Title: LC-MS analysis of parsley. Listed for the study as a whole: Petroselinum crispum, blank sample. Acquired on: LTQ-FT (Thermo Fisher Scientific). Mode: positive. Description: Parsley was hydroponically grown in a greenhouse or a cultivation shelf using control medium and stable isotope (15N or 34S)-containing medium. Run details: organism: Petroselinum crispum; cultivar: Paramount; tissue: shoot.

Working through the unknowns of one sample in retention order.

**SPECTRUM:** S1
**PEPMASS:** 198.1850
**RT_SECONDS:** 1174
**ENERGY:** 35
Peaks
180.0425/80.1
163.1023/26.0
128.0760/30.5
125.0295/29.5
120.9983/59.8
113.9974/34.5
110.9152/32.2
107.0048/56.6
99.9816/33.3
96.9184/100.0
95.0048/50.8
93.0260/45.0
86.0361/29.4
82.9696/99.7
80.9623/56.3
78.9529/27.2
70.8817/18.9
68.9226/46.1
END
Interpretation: Tentative composition C12H24NO+. Much of the strong signal is not assigned to this ion.

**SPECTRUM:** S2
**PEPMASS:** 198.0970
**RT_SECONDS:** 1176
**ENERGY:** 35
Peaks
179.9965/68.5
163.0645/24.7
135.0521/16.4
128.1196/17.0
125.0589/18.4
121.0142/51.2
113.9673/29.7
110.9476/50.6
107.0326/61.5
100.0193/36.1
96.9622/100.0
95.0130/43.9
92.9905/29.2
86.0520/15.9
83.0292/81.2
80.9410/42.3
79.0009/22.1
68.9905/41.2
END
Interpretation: Losses from the precursor: C3H9NO2 to 107.0326. The spectrum may be mixed.

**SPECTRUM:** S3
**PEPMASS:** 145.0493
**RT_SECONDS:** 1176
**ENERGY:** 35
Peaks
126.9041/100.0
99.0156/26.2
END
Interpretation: Tentative composition C6H9O4+. A better scan would help confirm this. Much of the strong signal is not assigned to this ion.

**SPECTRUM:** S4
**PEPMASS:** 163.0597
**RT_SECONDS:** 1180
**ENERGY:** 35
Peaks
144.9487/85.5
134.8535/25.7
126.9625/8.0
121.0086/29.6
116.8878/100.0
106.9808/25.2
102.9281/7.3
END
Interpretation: Tentative composition C6H11O5+. This ion alone may not settle the call. Much of the strong signal is not assigned to this ion.

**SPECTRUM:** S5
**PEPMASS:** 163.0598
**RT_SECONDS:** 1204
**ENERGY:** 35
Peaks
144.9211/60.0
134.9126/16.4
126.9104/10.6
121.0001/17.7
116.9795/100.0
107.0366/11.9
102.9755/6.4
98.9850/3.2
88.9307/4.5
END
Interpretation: Tentative composition C6H11O5+. A better scan would help confirm this. Much of the strong signal is not assigned to this ion.

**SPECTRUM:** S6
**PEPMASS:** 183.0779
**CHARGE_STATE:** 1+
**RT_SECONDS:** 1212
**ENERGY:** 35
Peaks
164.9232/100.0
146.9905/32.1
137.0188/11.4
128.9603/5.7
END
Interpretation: Tentative composition C6H16O4P+. Much of the strong signal is not assigned to this ion. The spectrum may be mixed.

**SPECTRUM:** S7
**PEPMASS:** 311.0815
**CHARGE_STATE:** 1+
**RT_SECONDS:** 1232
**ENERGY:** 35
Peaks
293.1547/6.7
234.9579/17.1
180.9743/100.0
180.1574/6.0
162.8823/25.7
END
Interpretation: Tentative composition C12H15N4O4S+. A better scan would help confirm this.

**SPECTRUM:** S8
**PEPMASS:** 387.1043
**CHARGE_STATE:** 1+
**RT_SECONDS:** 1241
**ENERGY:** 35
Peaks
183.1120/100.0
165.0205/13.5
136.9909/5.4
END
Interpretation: Formula candidates: C16H23N2O5S2+, score 0.30.

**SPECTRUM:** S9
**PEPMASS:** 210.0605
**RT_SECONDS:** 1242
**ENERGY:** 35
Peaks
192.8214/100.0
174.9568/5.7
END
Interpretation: Tentative composition C6H12NO7+. This ion alone may not settle the call. Much of the strong signal is not assigned to this ion. The spectrum may be mixed.

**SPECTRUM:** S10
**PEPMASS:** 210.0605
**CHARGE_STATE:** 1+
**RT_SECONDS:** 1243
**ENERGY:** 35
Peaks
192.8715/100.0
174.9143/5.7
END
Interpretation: Tentative composition C6H12NO7+. This ion alone may not settle the call. Much of the strong signal is not assigned to this ion.

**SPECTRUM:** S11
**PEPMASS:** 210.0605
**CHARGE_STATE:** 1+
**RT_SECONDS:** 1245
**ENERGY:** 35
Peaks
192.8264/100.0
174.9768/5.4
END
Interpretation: Tentative composition C6H12NO7+. This ion alone may not settle the call. Much of the strong signal is not assigned to this ion.

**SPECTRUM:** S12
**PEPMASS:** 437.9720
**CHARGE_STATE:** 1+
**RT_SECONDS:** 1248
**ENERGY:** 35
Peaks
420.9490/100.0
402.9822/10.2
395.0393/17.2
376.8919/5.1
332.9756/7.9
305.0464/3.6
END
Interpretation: Likely inorganic or metal-containing ion.

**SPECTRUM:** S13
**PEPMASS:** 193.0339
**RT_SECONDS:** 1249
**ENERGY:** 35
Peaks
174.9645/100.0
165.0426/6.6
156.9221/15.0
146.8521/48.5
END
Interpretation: Likely inorganic or metal-containing ion. The spectrum may be mixed.

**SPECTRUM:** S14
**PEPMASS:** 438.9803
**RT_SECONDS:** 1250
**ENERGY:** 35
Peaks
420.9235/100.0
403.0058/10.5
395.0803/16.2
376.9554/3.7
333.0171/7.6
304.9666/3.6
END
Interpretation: Likely inorganic or metal-containing ion. A better scan would help confirm this.

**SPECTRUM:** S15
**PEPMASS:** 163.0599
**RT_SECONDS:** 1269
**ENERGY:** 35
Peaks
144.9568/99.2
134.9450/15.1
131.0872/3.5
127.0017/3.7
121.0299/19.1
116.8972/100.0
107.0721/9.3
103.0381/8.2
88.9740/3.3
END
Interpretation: Tentative composition C6H11O5+. Much of the strong signal is not assigned to this ion.
